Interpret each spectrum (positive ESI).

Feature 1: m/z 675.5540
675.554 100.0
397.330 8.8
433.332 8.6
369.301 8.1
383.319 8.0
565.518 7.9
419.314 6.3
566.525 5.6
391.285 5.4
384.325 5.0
Likely formula C40H76O6 ([M+Na]+, ion C40H76NaO6+). Likely class: Glycerolipids. Confidence 0.86. Retention 10.8 min.

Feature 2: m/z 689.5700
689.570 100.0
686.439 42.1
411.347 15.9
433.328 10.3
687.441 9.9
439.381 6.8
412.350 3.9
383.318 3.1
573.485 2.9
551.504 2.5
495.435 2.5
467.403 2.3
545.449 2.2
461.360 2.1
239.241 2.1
Composition C41H78NaO6+; not identified further. Retention 12.0 min.

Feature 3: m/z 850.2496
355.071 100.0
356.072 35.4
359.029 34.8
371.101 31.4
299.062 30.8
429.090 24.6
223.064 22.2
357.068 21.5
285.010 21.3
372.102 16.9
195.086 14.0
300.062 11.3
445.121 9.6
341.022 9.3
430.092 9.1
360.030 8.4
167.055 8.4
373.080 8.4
Reads as siloxane background ion. Confidence 0.95. Retention 10.9 min.

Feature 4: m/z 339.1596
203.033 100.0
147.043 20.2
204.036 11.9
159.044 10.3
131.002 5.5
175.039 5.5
[M+H]+ of C21H22O4, probably Bergamottin, CC(C)=CCCC(C)=CCOc1c2ccoc2cc2oc(=O)ccc12. Confidence 0.72. Retention 8.0 min.
Ranked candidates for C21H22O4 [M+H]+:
Bergamottin, CC(C)=CCCC(C)=CCOc1c2ccoc2cc2oc(=O)ccc12: 0.72
not listed: 0.28

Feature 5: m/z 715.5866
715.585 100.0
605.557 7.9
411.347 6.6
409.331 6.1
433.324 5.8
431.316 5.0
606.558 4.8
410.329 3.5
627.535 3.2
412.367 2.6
Composition C43H80NaO6+; not identified further. Likely class: Glycerolipids. Confidence 0.99. Retention 12.5 min.

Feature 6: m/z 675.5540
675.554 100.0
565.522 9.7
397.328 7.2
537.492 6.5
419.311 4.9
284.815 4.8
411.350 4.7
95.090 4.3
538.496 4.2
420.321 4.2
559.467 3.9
Ion formula probably C40H76NaO6+. Retention 10.1 min.

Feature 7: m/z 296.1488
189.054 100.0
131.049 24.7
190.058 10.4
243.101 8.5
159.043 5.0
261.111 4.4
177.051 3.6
Likely formula C15H18O5 ([M+NH4]+, ion C15H22NO5+). Much of the strong signal is not assigned to this ion. Retention 4.3 min.

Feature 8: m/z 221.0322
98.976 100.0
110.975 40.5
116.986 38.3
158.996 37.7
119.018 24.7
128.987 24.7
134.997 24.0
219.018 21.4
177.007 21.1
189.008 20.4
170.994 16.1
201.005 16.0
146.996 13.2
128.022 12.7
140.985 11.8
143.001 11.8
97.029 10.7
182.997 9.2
Low-mass fragments fit 97.029 C5H5O2+. Retention 0.2 min.

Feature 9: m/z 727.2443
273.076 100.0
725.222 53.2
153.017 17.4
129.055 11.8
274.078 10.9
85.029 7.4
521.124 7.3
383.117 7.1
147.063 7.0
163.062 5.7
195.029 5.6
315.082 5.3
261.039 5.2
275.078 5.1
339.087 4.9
Tentatively Naringin 6''-rhamnoside, CC1OC(OCC2OC(Oc3cc(O)c4c(c3)OC(c3ccc(O)cc3)CC4=O)C(OC3OC(C)C(O)C(O)C3O)C(O)C2O)C(O)C(O)C1O or a related isomer (C33H42O18, [M+H]+). Likely class: Flavonoids. Confidence 0.52. Retention 3.9 min.
Ranked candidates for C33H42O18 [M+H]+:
Naringin 6''-rhamnoside, CC1OC(OCC2OC(Oc3cc(O)c4c(c3)OC(c3ccc(O)cc3)CC4=O)C(OC3OC(C)C(O)C(O)C3O)C(O)C2O)C(O)C(O)C1O: 0.21
not listed: 0.79

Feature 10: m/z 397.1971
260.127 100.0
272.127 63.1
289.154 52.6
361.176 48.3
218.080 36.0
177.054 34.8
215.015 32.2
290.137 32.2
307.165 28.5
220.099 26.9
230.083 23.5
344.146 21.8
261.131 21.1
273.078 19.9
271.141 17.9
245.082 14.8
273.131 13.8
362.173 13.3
Neutral losses: 2 H2O to 361.176. Ion formula probably C19H29N2O7+. Confidence 0.69. Retention 0.5 min.

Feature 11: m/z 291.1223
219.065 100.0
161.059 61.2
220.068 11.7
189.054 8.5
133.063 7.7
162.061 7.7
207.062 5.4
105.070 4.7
Likely formula C16H18O5 ([M+H]+, ion C16H19O5+). Likely class: Coumarins and derivatives. Confidence 0.84. Retention 4.6 min.
Ranked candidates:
Isosibiricin, COc1cc(OC)c2ccc(=O)oc2c1CC(=O)C(C)C as [M+H]+: 0.10
Sibiricin, COc1cc(OC)c2ccc(=O)oc2c1CC1OC1(C)C as [M+H]+: 0.04
Isomexoticin, COc1cc(OC)c2ccc(=O)oc2c1CC(O)C(C)(C)O as [M+H-H2O]+: 0.03
not listed: 0.83

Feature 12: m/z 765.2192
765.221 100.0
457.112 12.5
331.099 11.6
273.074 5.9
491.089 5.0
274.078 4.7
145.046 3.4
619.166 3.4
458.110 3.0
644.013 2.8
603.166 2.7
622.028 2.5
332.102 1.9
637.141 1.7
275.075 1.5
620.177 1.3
Neutral losses: C6H10O5 to 603.166. Tentatively CC1OC(OC2C(Oc3cc(O)c4c(c3)OC(c3ccc(OC5OC(CO)C(O)C(O)C5O)cc3)CC4=O)OC(CO)C(O)C2O)C(O)C(O)C1O or a related isomer (C33H42O19, [M+Na]+). Likely class: Flavonoids. Confidence 0.51. Retention 3.5 min.
Ranked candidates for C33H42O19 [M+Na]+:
CC1OC(OC2C(Oc3cc(O)c4c(c3)OC(c3ccc(OC5OC(CO)C(O)C(O)C5O)cc3)CC4=O)OC(CO)C(O)C2O)C(O)C(O)C1O: 0.07
CC1OC(OCC2OC(Oc3cc(O)c4c(c3)OC(c3ccc(OC5OC(CO)C(O)C(O)C5O)cc3)CC4=O)C(O)C(O)C2O)C(O)C(O)C1O: 0.05
not listed: 0.88

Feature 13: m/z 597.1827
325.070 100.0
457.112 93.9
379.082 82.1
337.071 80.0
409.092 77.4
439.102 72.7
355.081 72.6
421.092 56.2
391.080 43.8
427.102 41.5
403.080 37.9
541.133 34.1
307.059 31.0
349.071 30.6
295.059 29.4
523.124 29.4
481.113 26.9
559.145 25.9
Likely formula C27H32O15 ([M+H]+, ion C27H33O15+). Much of the strong signal is not assigned to this ion. Retention 3.3 min.

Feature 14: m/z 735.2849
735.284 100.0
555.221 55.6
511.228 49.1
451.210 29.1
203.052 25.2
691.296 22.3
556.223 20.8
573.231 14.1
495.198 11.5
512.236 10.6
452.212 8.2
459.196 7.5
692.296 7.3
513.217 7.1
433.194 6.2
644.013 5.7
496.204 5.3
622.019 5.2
Neutral losses: CO2 to 691.296, C6H10O5 to 573.231, C6H12O6 to 555.221. Tentatively Nomilinic acid glycoside, CC(=O)OC(CC(=O)O)C1(C)C(C(C)(C)O)CC(=O)C2(C)C1CCC(C)(C(OC1OC(CO)C(O)C(O)C1O)c1ccoc1)C21OC1C(=O)O or a related isomer (C34H48O16, [M+Na]+). Confidence 0.52. Retention 4.3 min.
Ranked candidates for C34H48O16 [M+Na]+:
Nomilinic acid glycoside, CC(=O)OC(CC(=O)O)C1(C)C(C(C)(C)O)CC(=O)C2(C)C1CCC(C)(C(OC1OC(CO)C(O)C(O)C1O)c1ccoc1)C21OC1C(=O)O: 0.15
not listed: 0.85

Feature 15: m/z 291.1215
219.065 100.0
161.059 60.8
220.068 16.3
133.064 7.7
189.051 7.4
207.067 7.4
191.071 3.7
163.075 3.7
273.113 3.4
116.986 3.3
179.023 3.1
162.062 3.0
Likely formula C16H18O5 ([M+H]+, ion C16H19O5+). Likely class: Coumarins and derivatives. Confidence 0.84. Retention 5.7 min.
Ranked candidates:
Isosibiricin, COc1cc(OC)c2ccc(=O)oc2c1CC(=O)C(C)C as [M+H]+: 0.10
Sibiricin, COc1cc(OC)c2ccc(=O)oc2c1CC1OC1(C)C as [M+H]+: 0.04
Isomexoticin, COc1cc(OC)c2ccc(=O)oc2c1CC(O)C(C)(C)O as [M+H-H2O]+: 0.03
not listed: 0.83

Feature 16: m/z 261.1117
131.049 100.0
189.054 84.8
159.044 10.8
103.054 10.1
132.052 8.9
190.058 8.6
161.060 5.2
Tentatively Isomeranzin, COc1ccc2ccc(=O)oc2c1CC(=O)C(C)C or a related isomer (C15H16O4, [M+H]+). Likely class: Coumarins and derivatives. Confidence 0.56. Retention 5.4 min.
Ranked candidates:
Meranzin, COc1ccc2ccc(=O)oc2c1CC(O)C(C)(C)O as [M+H-H2O]+: 0.13
Isomeranzin, COc1ccc2ccc(=O)oc2c1CC(=O)C(C)C as [M+H]+: 0.09
Meranzin, COc1ccc2ccc(=O)oc2c1CC1OC1(C)C as [M+H]+: 0.08
not listed: 0.70

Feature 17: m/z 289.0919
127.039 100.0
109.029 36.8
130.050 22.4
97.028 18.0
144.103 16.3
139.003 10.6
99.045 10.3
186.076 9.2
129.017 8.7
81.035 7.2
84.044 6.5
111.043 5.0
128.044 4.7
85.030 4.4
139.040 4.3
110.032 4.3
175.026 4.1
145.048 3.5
Neutral losses: C6H10O5 to 127.039, C6H12O6 to 109.029. Composition C12H17O8+; not identified further. A better scan would help confirm this. Confidence 0.90. Retention 0.3 min.

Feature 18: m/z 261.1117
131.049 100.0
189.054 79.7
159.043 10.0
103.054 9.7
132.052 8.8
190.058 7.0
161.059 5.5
Tentatively Isomeranzin, COc1ccc2ccc(=O)oc2c1CC(=O)C(C)C or a related isomer (C15H16O4, [M+H]+). Likely class: Coumarins and derivatives. Confidence 0.56. Retention 4.3 min.
Ranked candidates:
Meranzin, COc1ccc2ccc(=O)oc2c1CC(O)C(C)(C)O as [M+H-H2O]+: 0.13
Isomeranzin, COc1ccc2ccc(=O)oc2c1CC(=O)C(C)C as [M+H]+: 0.09
Meranzin, COc1ccc2ccc(=O)oc2c1CC1OC1(C)C as [M+H]+: 0.08
not listed: 0.70

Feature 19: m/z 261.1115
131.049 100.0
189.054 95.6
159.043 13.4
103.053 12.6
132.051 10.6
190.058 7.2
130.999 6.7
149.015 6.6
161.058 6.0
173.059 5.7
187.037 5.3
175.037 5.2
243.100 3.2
Tentatively Isomeranzin, COc1ccc2ccc(=O)oc2c1CC(=O)C(C)C or a related isomer (C15H16O4, [M+H]+). Likely class: Coumarins and derivatives. Confidence 0.56. Retention 5.0 min.
Ranked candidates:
Meranzin, COc1ccc2ccc(=O)oc2c1CC(O)C(C)(C)O as [M+H-H2O]+: 0.13
Isomeranzin, COc1ccc2ccc(=O)oc2c1CC(=O)C(C)C as [M+H]+: 0.09
Meranzin, COc1ccc2ccc(=O)oc2c1CC1OC1(C)C as [M+H]+: 0.08
not listed: 0.70

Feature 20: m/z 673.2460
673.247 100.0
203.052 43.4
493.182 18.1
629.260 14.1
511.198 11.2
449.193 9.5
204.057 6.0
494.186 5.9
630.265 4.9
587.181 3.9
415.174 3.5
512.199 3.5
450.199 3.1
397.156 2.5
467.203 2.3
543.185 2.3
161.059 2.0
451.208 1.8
Neutral losses: C6H12O6 to 493.182. Tentatively CC1(C)OC2CC(=O)OCC23C1CC(=O)C1(C)C3CCC(C)(C(OC2OC(CO)C(O)C(O)C2O)c2ccoc2)C12OC2C(=O)O or a related isomer (C32H42O14, [M+Na]+). Likely class: Prenol lipids. Confidence 0.55. Retention 3.7 min.
Ranked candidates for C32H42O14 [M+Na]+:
CC1(C)OC2CC(=O)OCC23C1CC(=O)C1(C)C3CCC(C)(C(OC2OC(CO)C(O)C(O)C2O)c2ccoc2)C12OC2C(=O)O: 0.55
Ichangin 4-glucoside, CC(C)(O)C1CC(=O)C2(C)C(CCC3(C)C(c4ccoc4)OC(=O)C4OC432)C12COC(=O)CC2OC1OC(CO)C(O)C(O)C1O: 0.06
CC(C)(OC1OC(CO)C(O)C(O)C1O)C1CC(=O)C2(C)C(CCC3(C)C(c4ccoc4)OC(=O)C4OC432)C12COC(=O)CC2O: 0.04
CC(C)(O)C1CC(=O)C2(C)C(CCC3(C)C(OC4OC(CO)C(O)C(O)C4O)(c4ccoc4)OC(=O)C4OC423)C1(C)C=CC(=O)O: 0.04
not listed: 0.31

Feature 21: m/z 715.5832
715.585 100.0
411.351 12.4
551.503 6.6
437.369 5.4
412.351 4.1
Ion formula probably C43H80NaO6+. A better scan would help confirm this. Retention 12.0 min.

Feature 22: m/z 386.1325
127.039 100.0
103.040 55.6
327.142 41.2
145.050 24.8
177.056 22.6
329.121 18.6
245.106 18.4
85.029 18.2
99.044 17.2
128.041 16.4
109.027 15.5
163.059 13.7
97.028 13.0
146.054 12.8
Low-mass fragments fit 127.039 C6H7O3+, 103.040 C4H7O3+, 85.029 C4H5O2+. Retention 2.6 min.

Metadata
Source given for the study: food fermentation metagenome
MS platform: maXis
Preparation in this study: Standard ethanol extraction; C18 reversed-phase UHPLC; Bruker maXis Impact QTOF, positive mode data-dependent MS/MS.
Study design: Beverage samples (teas, coffees, juices, sodas, milks, beers, wines, fermented drinks) were profiled by untargeted LC-MS/MS after ethanol extraction. The study catalogues food metabolomes for a food ontology; there is no treatment design.
Sample: beverage type: sparkling water; material: sanpellegrino pompelmo; method: C18 UHPLC, positive mode, maXis Impact; extract: ethanol
Project: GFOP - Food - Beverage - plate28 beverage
